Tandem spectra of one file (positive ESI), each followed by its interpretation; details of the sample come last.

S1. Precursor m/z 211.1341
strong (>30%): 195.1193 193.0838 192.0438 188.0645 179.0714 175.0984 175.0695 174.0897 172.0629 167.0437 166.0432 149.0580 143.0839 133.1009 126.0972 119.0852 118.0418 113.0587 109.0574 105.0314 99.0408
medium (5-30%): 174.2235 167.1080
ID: Fragments with one fitting formula: 133.1009 C10H13+, 119.0852 C9H11+. tR 2.5 min.

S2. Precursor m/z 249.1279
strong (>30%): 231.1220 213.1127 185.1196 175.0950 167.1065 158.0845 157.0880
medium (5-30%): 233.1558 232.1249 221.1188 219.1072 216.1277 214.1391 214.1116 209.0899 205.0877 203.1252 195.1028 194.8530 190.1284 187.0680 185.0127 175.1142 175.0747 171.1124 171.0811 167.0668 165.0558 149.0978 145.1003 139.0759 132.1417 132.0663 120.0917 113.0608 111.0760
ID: Neutral losses: C6H6 to 171.0811. tR 2.7 min.

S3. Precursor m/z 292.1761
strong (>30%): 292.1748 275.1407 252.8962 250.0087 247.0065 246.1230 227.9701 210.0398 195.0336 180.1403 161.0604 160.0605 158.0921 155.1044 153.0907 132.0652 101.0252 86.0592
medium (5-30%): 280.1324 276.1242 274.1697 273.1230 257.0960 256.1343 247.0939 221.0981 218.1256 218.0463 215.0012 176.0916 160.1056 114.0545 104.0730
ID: Tentative composition C13H26NO6+. Much of the strong signal is not assigned to this ion. tR 2.5 min.

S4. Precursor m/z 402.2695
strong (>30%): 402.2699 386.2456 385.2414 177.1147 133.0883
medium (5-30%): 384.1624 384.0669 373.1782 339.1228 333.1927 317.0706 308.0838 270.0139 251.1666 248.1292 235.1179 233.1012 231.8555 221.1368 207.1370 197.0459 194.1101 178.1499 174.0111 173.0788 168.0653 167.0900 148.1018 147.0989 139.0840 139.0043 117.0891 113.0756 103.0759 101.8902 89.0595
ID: Neutral losses: NH3 to 385.2414. Fragments with one fitting formula: 168.0653 C8H10NO3+, 103.0759 C5H11O2+, 89.0595 C4H9O2+. Often a marker: 89.0595 (polyethylene glycol unit); isomers are possible. tR 2.8 min.

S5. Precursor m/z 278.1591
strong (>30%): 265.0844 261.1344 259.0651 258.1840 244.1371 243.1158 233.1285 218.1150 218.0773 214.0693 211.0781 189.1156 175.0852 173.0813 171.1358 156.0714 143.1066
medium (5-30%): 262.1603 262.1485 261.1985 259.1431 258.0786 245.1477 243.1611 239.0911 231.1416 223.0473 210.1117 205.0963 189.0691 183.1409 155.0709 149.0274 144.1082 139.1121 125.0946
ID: Fragments with one fitting formula: 143.1066 C8H15O2+, 139.1121 C9H15O+. tR 2.9 min.

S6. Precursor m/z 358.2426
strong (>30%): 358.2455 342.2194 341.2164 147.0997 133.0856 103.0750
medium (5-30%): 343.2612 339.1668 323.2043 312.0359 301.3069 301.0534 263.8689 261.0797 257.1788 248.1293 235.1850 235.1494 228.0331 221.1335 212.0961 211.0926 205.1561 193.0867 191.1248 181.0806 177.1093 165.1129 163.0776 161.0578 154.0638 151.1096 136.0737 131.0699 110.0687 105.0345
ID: Neutral losses: NH3 to 341.2164, H2O + NH3 to 323.2043. tR 2.7 min.

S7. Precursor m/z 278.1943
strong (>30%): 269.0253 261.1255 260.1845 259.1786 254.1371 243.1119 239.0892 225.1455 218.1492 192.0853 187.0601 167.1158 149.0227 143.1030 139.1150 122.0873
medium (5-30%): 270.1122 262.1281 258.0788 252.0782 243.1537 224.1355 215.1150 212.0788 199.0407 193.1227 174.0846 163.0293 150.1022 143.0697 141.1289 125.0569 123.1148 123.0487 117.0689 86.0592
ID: Neutral losses: H2O to 260.1845. tR 2.6 min.

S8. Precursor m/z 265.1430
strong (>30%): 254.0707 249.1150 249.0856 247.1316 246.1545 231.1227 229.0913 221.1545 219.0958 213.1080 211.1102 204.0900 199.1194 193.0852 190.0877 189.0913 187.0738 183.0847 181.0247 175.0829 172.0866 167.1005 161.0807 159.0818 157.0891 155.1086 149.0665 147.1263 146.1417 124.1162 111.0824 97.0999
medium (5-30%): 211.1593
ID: Neutral losses: H2O to 247.1316, 3 H2O to 211.1102. Fragments with one fitting formula: 172.0866 C10H10N3+. tR 2.6 min.

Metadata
Organism: Homo sapiens
MS platform: maXis
Study design: Skin swabs from a single volunteer were collected at psoriasis lesions and at nearby healthy skin to compare skin metabolites. The design is a pilot observational comparison of lesional versus healthy skin, with blanks and empty swabs.
Material: skin swab
Extract: ethanol-water (1:1)
Method: C18 reverse phase, ESI positive, maXis
Clinical group: psoriasis
Title: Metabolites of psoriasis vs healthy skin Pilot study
